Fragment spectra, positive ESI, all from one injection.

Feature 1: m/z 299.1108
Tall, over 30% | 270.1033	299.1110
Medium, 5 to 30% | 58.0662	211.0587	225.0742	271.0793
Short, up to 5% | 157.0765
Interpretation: Ion formula C12H20NaO7+; adduct and structure open. Elutes at 9.5 min.

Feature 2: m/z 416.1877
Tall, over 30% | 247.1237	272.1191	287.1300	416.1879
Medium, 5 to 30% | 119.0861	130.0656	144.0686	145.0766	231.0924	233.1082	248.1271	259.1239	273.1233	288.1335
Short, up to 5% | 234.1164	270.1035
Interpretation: Small ions: 145.0766 C9H9N2+, 130.0656 C9H8N+, 119.0861 C9H11+. Possible markers: 130.0656 (indole methylene). No formula scored well. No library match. Elutes at 9.7 min.

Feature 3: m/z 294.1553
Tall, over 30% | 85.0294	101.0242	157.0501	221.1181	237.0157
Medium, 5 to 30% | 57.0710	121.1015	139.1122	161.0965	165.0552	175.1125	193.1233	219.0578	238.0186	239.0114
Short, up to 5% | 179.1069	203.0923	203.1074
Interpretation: C12H24NO7+; most likely C12H20O7 as [M+NH4]+. No structure assigned. Much of the strong signal is not assigned to this ion. Elutes at 9.7 min.

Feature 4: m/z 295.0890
Tall, over 30% | 219.0577 [C12H12O2P+ loss of C6H4]	295.0890 [precursor]
Medium, 5 to 30% | 201.0470	220.0610	235.0525
Interpretation: Likely O=P(Oc1ccccc1)(c1ccccc1)c1ccccc1 (C18H15O2P, [M+H]+). Class: Benzene and substituted derivatives. (p = 0.74). Elutes at 9.6 min.
Structure candidates for C18H15O2P [M+H]+, most likely first: O=P(Oc1ccccc1)(c1ccccc1)c1ccccc1: 74% | other: 26%

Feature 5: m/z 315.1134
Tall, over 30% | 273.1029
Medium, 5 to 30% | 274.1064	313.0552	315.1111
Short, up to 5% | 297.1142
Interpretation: Mass differences fit C2H2O to 273.1029. Candidate ion formulas, none certain: C20H15N2O2+ (47% of fragment height). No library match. Elutes at 9.5 min.

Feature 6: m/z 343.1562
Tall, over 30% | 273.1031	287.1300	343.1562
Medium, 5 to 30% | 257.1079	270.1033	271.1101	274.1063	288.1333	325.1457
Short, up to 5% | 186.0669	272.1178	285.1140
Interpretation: Mass differences fit H2O to 325.1457. Candidate ion formulas, none certain: C21H19N4O+ (67% of fragment height). If right, neutral C21H18N4O, [M+H]+. If C21H19N4O+: main product ions: 325.1457 C21H17N4+, 287.1300 C18H15N4+, 285.1140 C18H13N4+, 273.1031 C18H13N2O+, 270.1033 C18H12N3+, 257.1079 C18H13N2+, 186.0669 C10H8N3O+. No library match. Elutes at 9.7 min.

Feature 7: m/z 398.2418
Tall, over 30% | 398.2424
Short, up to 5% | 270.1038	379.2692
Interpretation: Best ion formula, uncertain: C21H33N3NaO3+. Another ion of the same compound would help confirm this. Elutes at 9.6 min.

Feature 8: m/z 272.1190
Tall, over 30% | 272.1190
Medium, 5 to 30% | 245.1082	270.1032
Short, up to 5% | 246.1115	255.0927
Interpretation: C18H14N3+; most likely C18H13N3 as [M+H]+. No structure assigned. Elutes at 9.5 min.

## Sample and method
Organism: Homo sapiens
Acquired on: Q Exactive
Sample: material: cultured cells; time: 24 h; treatment: Acetate
Data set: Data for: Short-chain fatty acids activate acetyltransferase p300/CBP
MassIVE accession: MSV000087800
